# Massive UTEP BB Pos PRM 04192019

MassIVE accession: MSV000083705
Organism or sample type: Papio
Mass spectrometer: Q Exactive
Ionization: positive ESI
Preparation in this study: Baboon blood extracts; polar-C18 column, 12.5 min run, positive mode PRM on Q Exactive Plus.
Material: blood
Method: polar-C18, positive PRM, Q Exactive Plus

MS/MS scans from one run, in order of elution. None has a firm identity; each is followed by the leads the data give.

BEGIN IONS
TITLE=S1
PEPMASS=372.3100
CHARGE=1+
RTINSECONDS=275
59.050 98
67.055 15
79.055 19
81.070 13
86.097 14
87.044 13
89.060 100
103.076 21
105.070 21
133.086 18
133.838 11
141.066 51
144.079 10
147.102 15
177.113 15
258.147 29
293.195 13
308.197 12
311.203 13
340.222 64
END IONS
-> Best ion formula, uncertain: C21H42NO4+. (p = 0.61).
Peaks:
147.102 C7H15O3+
105.070 C8H9+
103.076 C5H11O2+
87.044 C4H7O2+
86.097 C5H12N+
81.070 C6H9+
79.055 C6H7+
67.055 C5H7+
59.050 C3H7O+

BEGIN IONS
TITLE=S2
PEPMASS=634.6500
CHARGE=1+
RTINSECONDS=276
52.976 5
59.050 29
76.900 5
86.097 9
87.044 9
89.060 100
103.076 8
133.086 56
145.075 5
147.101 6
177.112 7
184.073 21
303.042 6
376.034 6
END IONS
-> Small ions: 89.060 C4H9O2+, 87.044 C4H7O2+, 86.097 C5H12N+, 59.050 C3H7O+. Commonly read as 89.060 (polyethylene glycol unit), though other structures fit. No confident formula. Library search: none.

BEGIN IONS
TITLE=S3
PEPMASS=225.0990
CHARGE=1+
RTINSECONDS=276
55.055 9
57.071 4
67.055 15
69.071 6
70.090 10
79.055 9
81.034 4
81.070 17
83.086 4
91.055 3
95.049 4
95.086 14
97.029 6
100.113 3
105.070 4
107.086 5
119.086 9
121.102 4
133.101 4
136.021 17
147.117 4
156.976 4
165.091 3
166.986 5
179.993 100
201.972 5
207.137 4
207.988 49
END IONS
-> Small ions: 119.086 C9H11+, 95.086 C7H11+, 81.070 C6H9+, 79.055 C6H7+, 69.071 C5H9+, 67.055 C5H7+, 55.055 C4H7+. No confident formula. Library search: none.
